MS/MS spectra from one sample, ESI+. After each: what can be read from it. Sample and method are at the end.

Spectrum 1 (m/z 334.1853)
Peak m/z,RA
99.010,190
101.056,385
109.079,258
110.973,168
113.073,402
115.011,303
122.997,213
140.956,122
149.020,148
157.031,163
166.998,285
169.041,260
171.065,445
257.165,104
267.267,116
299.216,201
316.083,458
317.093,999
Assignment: Composition C15H28NO7+; not identified further. This scan alone may not settle the call. Much of the strong signal is not assigned to this ion. It comes off at 3.9 min.

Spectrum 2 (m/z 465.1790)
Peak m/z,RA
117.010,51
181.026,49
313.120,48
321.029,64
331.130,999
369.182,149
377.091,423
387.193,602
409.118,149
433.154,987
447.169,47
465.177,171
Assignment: Precursor loses CH4O to 433.154, C4H8 to 409.118. Ranked ion formulas (unconfirmed): C20H35O8P2+, score 0.79. Top candidate: [M+H]+ of C20H34O8P2. If C20H35O8P2+: fragments: 447.169 C20H33O7P2+, 433.154 C19H31O7P2+, 409.118 C16H27O8P2+, 377.091 C15H23O7P2+, 369.182 C19H30O5P+, 321.029 C11H15O7P2+, 313.120 C15H22O5P+, 181.026 C5H10O5P+. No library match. It comes off at 3.9 min.

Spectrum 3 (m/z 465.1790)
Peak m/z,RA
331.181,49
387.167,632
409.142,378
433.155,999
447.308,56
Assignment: Precursor loses CH4O to 433.155. Ranked ion formulas (unconfirmed): C21H29N4O6S+, score 0.38. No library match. It comes off at 3.9 min.

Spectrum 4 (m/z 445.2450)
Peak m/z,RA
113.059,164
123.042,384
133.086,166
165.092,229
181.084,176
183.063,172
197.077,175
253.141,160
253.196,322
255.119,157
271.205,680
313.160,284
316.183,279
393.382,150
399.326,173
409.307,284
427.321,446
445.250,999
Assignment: Fragments with one fitting formula: 133.086 C6H13O3+. Commonly read as 133.086 (polyethylene glycol unit), though other structures fit. Formula: undetermined. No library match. It comes off at 4.0 min.

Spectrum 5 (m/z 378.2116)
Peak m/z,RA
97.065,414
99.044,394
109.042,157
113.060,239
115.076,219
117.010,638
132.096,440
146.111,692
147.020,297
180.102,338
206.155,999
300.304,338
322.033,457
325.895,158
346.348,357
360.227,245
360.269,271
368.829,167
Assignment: Ion formula probably C17H32NO8+. This scan alone may not settle the call. It comes off at 4.0 min.

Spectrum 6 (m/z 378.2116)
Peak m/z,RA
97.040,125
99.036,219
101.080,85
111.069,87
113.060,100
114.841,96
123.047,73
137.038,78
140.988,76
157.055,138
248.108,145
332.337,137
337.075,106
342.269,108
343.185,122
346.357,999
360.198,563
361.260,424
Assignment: Ion formula probably C17H32NO8+. This scan alone may not settle the call. Much of the strong signal is not assigned to this ion. It comes off at 4.0 min.

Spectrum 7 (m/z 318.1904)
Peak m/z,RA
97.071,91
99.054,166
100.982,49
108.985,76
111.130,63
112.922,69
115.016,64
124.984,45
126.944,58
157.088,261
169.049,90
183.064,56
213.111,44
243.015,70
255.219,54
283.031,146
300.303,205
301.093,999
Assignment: Composition C15H28NO6+; not identified further. This scan alone may not settle the call. Much of the strong signal is not assigned to this ion. It comes off at 4.0 min.

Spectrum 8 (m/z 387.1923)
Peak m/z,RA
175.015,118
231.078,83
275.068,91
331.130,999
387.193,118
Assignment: Precursor loses C4H8 to 331.130. Ranked ion formulas (unconfirmed): C19H32O6P+, score 0.39. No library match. It comes off at 4.1 min.

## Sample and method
MS platform: LTQ Velos ETD
This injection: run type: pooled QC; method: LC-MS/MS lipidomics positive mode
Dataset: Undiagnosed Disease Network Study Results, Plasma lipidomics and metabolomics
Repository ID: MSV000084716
